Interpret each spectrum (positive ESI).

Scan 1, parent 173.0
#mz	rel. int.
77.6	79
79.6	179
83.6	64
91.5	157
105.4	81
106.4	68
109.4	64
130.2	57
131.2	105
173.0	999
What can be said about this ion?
Best ion formula, uncertain: C3H10O6P+. May be an in-source fragment. RT 17.1 min.

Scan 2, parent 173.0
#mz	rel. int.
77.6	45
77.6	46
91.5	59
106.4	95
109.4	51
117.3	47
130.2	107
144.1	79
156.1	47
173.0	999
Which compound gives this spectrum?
Best ion formula, uncertain: C3H10O6P+. May be an in-source fragment. RT 17.3 min.

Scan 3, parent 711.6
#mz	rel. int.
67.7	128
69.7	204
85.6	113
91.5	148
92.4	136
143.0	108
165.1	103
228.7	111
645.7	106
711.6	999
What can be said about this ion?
Best ion formula, uncertain: C48H75N2O2+. This ion alone may not settle the call. RT 20.0 min.

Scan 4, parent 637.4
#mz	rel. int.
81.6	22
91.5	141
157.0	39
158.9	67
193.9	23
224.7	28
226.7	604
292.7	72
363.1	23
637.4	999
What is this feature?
Best ion formula, uncertain: C32H63NO9P+. What was isolated is the M+1 isotope of that ion. RT 20.7 min.

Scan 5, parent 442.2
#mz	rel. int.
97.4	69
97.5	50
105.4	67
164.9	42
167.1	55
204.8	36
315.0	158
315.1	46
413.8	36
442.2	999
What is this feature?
Ion formula C26H28N5O2+; adduct and structure open. This ion alone may not settle the call. RT 21.9 min.

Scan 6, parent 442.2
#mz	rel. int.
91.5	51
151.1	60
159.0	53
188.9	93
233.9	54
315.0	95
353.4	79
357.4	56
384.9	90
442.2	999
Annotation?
Best ion formula, uncertain: C26H28N5O2+. This ion alone may not settle the call. RT 22.1 min.

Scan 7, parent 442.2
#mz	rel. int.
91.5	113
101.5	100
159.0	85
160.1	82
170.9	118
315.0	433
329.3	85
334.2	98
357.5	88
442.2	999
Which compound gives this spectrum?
Best ion formula, uncertain: C26H28N5O2+. This ion alone may not settle the call. RT 22.1 min.

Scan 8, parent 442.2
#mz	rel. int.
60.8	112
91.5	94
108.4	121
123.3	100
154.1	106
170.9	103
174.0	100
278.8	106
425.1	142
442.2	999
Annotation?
Ion formula C26H28N5O2+; adduct and structure open. This ion alone may not settle the call. RT 22.4 min.

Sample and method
Organism or sample type: Pseudomonas aeruginosa
MS platform: timsTOF Pro
Run details: method: reversed-phase C18 LC-MS, ESI positive, timsTOF Pro; material: bacterial cell pellet; time: grown to OD600 about 2; extract: methanol; medium: LB medium; strain: isolate MHH16050
Project: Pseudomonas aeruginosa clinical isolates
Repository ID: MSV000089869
